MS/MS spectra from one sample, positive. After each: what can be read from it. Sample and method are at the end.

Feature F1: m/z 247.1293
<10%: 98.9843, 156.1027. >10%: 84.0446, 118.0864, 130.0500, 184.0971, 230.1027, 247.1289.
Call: Likely gamma-glutamylvaline, CC(C)C(NC(=O)CCC(N)C(=O)O)C(=O)O (C10H18N2O5, [M+H]+). Class: Carboxylic acids and derivatives. Confidence 0.72. Retention time: 0.5 min.
Chance of each structure for C10H18N2O5 [M+H]+: gamma-glutamylvaline, CC(C)C(NC(=O)CCC(N)C(=O)O)C(=O)O (72%); 2-amino-5-[[(1S)-1-carboxybutyl]amino]-5-oxopentanoic acid, CCCC(NC(=O)CCC(N)C(=O)O)C(=O)O (8%); none of these (20%)
Fragment ions: m/z 84.0446 C4H6NO+; m/z 118.0864 C5H12NO2+ (*NC(C(=O)O)C(C)C); m/z 130.0500 C5H8NO3+ (*C(=O)CCC(N)C(=O)O); m/z 156.1027 C8H14NO2+; m/z 184.0971 C9H14NO3+; m/z 230.1027 C10H16NO5+; m/z 247.1289 C10H19N2O5+ (precursor)

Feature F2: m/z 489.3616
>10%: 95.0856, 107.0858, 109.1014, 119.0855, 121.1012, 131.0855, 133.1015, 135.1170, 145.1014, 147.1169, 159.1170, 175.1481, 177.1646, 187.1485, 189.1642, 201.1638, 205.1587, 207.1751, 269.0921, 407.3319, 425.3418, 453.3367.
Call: The ion is C30H49O5+. Confidence 1.00. Retention time: 4.8 min.
Fragment ions: m/z 95.0856 C7H11+; m/z 107.0858 C8H11+; m/z 109.1014 C8H13+; m/z 119.0855 C9H11+; m/z 121.1012 C9H13+; m/z 131.0855 C10H11+; m/z 133.1015 C10H13+; m/z 135.1170 C10H15+; m/z 145.1014 C11H13+; m/z 147.1169 C11H15+; m/z 159.1170 C12H15+; m/z 175.1481 C13H19+; m/z 177.1646 C13H21+; m/z 187.1485 C14H19+; m/z 189.1642 C14H21+; m/z 201.1638 C15H21+; m/z 205.1587 C14H21O+; m/z 207.1751 C14H23O+; m/z 407.3319 C29H43O+; m/z 425.3418 C29H45O2+; m/z 453.3367 C30H45O3+

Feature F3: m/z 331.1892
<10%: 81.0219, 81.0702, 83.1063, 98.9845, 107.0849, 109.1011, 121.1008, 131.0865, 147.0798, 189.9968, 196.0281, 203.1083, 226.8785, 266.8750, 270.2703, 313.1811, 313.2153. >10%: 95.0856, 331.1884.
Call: Small ions: 131.0865 C10H11+, 121.1008 C9H13+, 109.1011 C8H13+, 107.0849 C8H11+, 95.0856 C7H11+, 81.0702 C6H9+. Retention time: 5.0 min.

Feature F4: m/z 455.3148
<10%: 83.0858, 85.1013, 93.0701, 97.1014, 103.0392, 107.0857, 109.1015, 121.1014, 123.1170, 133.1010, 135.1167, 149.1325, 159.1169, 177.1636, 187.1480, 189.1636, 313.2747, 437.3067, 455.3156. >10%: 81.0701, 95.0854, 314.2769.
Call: Tentative composition C29H43O4+. A better scan would help confirm this. Some main peaks are unassigned, so the spectrum may be mixed. Retention time: 5.0 min.

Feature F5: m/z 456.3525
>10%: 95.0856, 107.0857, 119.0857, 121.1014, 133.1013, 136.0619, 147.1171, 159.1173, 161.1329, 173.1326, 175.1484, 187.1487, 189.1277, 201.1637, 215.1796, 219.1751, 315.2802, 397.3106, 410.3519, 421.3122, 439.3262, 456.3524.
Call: Formula candidates: C26H50NO3S+ 0.31. Losses from the precursor: NH3 to 439.3262. Small ions: 173.1326 C13H17+, 161.1329 C12H17+, 159.1173 C12H15+, 147.1171 C11H15+, 133.1013 C10H13+, 121.1014 C9H13+, 119.0857 C9H11+, 107.0857 C8H11+, 95.0856 C7H11+. Retention time: 5.1 min.

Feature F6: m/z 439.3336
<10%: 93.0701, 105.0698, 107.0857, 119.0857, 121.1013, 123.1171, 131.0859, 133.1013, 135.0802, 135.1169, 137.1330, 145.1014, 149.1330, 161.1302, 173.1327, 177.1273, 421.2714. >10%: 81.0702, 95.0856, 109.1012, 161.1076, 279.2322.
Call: Tentative composition C28H43N2O2+. Confidence 0.50. Retention time: 5.1 min.
Fragment ions: m/z 81.0702 C6H9+; m/z 93.0701 C7H9+; m/z 95.0856 C7H11+; m/z 107.0857 C8H11+; m/z 109.1012 C8H13+; m/z 119.0857 C9H11+; m/z 121.1013 C9H13+; m/z 123.1171 C9H15+; m/z 135.0802 C9H11O+; m/z 135.1169 C10H15+; m/z 145.1014 C11H13+; m/z 161.1076 C10H13N2+; m/z 173.1327 C13H17+; m/z 279.2322 C18H31O2+

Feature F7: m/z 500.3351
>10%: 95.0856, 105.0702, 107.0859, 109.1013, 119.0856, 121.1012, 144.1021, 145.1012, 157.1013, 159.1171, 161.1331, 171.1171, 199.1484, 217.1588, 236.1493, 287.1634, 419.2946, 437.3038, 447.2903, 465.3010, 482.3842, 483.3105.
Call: Formula candidates: C30H46NO5+ 0.37. Small ions: 171.1171 C13H15+, 161.1331 C12H17+, 159.1171 C12H15+, 157.1013 C12H13+, 145.1012 C11H13+, 144.1021 C7H14NO2+, 121.1012 C9H13+, 119.0856 C9H11+, 109.1013 C8H13+, 107.0859 C8H11+, 105.0702 C8H9+, 95.0856 C7H11+. Retention time: 5.4 min.

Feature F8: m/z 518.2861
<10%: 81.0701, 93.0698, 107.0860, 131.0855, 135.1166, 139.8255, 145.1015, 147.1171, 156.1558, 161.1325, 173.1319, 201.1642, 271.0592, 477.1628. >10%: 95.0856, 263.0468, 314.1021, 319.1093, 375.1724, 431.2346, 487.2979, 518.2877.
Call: Small ions: 107.0860 C8H11+, 95.0856 C7H11+. Retention time: 5.6 min.

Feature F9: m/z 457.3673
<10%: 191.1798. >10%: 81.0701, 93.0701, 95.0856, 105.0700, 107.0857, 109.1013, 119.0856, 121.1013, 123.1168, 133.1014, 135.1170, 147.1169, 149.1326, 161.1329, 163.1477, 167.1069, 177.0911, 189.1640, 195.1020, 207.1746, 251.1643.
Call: Likely Ursolic acid, CC1CCC2(C(=O)O)CCC3(C)C(=CCC4C5(C)CCC(O)C(C)(C)C5CCC43C)C2C1C or a close isomer (C30H48O3, [M+H]+). Class: Prenol lipids. Confidence 0.83. Retention time: 5.7 min.
Chance of each structure for C30H48O3 [M+H]+: Oleanolic acid, CC1(C)CCC2(C(=O)O)CCC3(C)C(=CCC4C5(C)CCC(O)C(C)(C)C5CCC43C)C2C1 (30%); Ursolic acid, CC1CCC2(C(=O)O)CCC3(C)C(=CCC4C5(C)CCC(O)C(C)(C)C5CCC43C)C2C1C (15%); Ursolic acid (Malol), CC1CC(C(=O)O)C2CCC3(C)C(=CCC4C5(C)CCC(O)C(C)(C)C5CCC43C)C2C1C (9%); Betulinic Acid, C=C(C)C1CCC2(C(=O)O)CCC3(C)C(CCC4C5(C)CCC(O)C(C)(C)C5CCC43C)C12 (7%); Katonic acid, CC1(C(=O)O)CCC2(C)CCC3(C)C(=CCC4C5(C)CCC(O)C(C)(C)C5CCC43C)C2C1 (7%); none of these (32%)
Fragment ions: m/z 81.0701 C6H9+; m/z 93.0701 C7H9+; m/z 95.0856 C7H11+; m/z 105.0700 C8H9+; m/z 107.0857 C8H11+; m/z 109.1013 C8H13+; m/z 119.0856 C9H11+; m/z 121.1013 C9H13+; m/z 123.1168 C9H15+; m/z 133.1014 C10H13+; m/z 135.1170 C10H15+; m/z 147.1169 C11H15+; m/z 149.1326 C11H17+; m/z 161.1329 C12H17+; m/z 163.1477 C12H19+; m/z 167.1069 C10H15O2+; m/z 177.0911 C11H13O2+; m/z 189.1640 C14H21+; m/z 191.1798 C14H23+; m/z 195.1020 C11H15O3+; m/z 207.1746 C14H23O+; m/z 251.1643 C15H23O3+

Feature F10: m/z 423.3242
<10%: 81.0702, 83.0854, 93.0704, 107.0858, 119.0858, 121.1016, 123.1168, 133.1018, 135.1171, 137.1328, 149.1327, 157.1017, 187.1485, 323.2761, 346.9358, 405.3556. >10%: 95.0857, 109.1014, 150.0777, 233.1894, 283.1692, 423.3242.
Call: Tentative composition C29H43O2+. A better scan would help confirm this. Confidence 0.86. Retention time: 5.8 min.
Fragment ions: m/z 81.0702 C6H9+; m/z 83.0854 C6H11+; m/z 93.0704 C7H9+; m/z 95.0857 C7H11+; m/z 107.0858 C8H11+; m/z 109.1014 C8H13+; m/z 119.0858 C9H11+; m/z 121.1016 C9H13+; m/z 123.1168 C9H15+; m/z 133.1018 C10H13+; m/z 135.1171 C10H15+; m/z 137.1328 C10H17+; m/z 149.1327 C11H17+; m/z 157.1017 C12H13+; m/z 187.1485 C14H19+; m/z 233.1894 C16H25O+; m/z 283.1692 C19H23O2+; m/z 423.3242 C29H43O2+ (precursor)

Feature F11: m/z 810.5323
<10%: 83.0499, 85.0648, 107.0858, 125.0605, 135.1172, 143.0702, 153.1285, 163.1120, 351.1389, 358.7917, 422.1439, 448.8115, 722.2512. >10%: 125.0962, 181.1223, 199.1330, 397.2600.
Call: [M+NH4]+ of C44H72O12; a weak lead is CCC1CC2CCC(O2)C(C)C(=O)OC(C(C)C)CC2CCC(O2)C(C)C(=O)OC(CC)CC2CCC(O2)C(C)C(=O)OC(C)CC2CCC(O2)C(C)C(=O)O1 or something close to it. Confidence 0.53. Retention time: 6.0 min.
Chance of each structure for C44H72O12 [M+NH4]+: Tetranactin, CCC1CC2CCC(O2)C(C)C(=O)OC(CC)CC2CCC(O2)C(C)C(=O)OC(CC)CC2CCC(O2)C(C)C(=O)OC(CC)CC2CCC(O2)C(C)C(=O)O1 (30%); CCC1CC2CCC(O2)C(C)C(=O)OC(C(C)C)CC2CCC(O2)C(C)C(=O)OC(CC)CC2CCC(O2)C(C)C(=O)OC(C)CC2CCC(O2)C(C)C(=O)O1 (15%); CCC1CC2CCC(O2)C(C)C(=O)OC(C)CC2CCC(O2)C(C)C(=O)OC(C(C)C)CC2CCC(O2)C(C)C(=O)OC(CC)CC2CCC(O2)C(C)C(=O)O1 (10%); none of these (45%)
Fragment ions: m/z 125.0962 C8H13O+; m/z 143.0702 C7H11O3+; m/z 181.1223 C11H17O2+; m/z 199.1330 C11H19O3+; m/z 397.2600 C22H37O6+

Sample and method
Source: Cucumis melo
Acquired on: Q Exactive
Run details: treatment: Pseudomonas 1606; material: root
Dataset: bacterized plants
